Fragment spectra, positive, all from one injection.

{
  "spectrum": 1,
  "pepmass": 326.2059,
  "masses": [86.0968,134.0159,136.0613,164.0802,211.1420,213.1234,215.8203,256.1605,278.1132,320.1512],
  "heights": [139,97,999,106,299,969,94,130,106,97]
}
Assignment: Best ion formula, uncertain: C16H28N3O4+. It comes off at 76 s.
Candidates for C16H27N3O4 [M+H]+, with the chance of each: Ile-Pro-Pro, CCC(C)C(N)C(=O)N1CCCC1C(=O)N1CCCC1C(=O)O (0.38); Leu-Pro-Pro, CC(C)CC(N)C(=O)N1CCCC1C(=O)N1CCCC1C(=O)O (0.12); something else (0.50)
Peak assignments: 86.0968 C5H12N+; 164.0802 C8H10N3O+; 211.1420 C11H19N2O2+; 213.1234 C10H17N2O3+

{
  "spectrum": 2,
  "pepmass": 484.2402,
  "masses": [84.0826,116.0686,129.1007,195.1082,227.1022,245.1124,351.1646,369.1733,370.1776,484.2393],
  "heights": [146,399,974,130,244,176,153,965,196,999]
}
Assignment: Unassigned. It comes off at 33 s.

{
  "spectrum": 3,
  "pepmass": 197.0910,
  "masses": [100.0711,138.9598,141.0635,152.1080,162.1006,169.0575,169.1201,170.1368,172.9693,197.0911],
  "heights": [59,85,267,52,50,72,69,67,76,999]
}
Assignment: Best ion formula, uncertain: C9H13N2O3+. May be an in-source fragment. It comes off at 58 s.

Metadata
Species named by the depositors: Homo sapiens
MS platform: maXis
Study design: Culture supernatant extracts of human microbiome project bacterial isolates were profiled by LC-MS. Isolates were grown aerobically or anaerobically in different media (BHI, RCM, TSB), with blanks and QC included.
Medium: brain heart infusion broth
Material: culture supernatant
Setting: anaerobic
Extract: SPE, 100% methanol elution
Method: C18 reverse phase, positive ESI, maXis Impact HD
Strain: Bacteroides dorei CL02T12C06
Title: HMP cultures full set
Tags: bacteria, cultures, gut
